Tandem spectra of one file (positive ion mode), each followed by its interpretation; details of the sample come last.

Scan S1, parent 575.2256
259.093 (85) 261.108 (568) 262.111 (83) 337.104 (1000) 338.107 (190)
Tentative composition C31H36NaO9+. RT 4.7 min.

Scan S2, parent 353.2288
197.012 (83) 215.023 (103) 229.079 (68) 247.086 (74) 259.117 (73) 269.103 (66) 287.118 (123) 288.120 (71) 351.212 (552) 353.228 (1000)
Tentative composition C20H33O5+. A better scan would help confirm this. RT 4.7 min.

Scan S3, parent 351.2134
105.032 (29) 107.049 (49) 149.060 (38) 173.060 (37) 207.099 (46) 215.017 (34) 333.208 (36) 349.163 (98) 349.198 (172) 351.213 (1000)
Tentative composition C20H31O5+. A better scan would help confirm this. RT 4.2 min.

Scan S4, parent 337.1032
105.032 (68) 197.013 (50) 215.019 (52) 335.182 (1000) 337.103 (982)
The ion is C18H18NaO5+. A better scan would help confirm this. RT 4.3 min.

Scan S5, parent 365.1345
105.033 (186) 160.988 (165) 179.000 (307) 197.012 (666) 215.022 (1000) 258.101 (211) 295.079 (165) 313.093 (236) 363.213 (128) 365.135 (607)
Tentative composition C20H22NaO5+. A better scan would help confirm this. Much of the strong signal is not assigned to this ion. RT 4.6 min.

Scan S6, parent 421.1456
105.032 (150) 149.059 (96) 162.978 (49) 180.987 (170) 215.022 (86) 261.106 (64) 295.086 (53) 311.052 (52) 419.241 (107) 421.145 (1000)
Tentative composition C19H26NaO9+. A better scan would help confirm this. RT 4.5 min.
Assigned peaks: m/z 421.145 C19H26NaO9+ precursor; m/z 261.106 C13H18NaO4+; m/z 149.059 C9H9O2+

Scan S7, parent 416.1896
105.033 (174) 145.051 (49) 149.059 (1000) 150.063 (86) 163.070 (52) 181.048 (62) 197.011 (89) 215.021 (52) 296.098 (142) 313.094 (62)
C19H30NO9+; most likely C19H26O9 as [M+NH4]+. No structure assigned. RT 4.5 min.
Assigned peaks: m/z 296.098 C10H18NO9+; m/z 181.048 C9H9O4+; m/z 149.059 C9H9O2+; m/z 105.033 C7H5O+
Ranked candidates for C19H26O9 [M+NH4]+: 20% O=C(O)CCC(=O)OCCOCCOCCOCCOC(=O)c1ccccc1 (in silico); 80% other

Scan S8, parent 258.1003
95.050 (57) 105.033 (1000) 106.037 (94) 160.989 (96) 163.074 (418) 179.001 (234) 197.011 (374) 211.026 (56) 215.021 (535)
Probably not a sample metabolite as such: calcium adduct ion, CaC10H20NO4+. RT 4.5 min.

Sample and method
Source: Homo sapiens
MS platform: maXis
Preparation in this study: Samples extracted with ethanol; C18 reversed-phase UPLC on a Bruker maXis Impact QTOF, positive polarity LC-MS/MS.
Material: oral cavity swab
Clinical group: healthy late preterm infant
Method: C18 RP-UPLC maXis Impact positive mode
Repository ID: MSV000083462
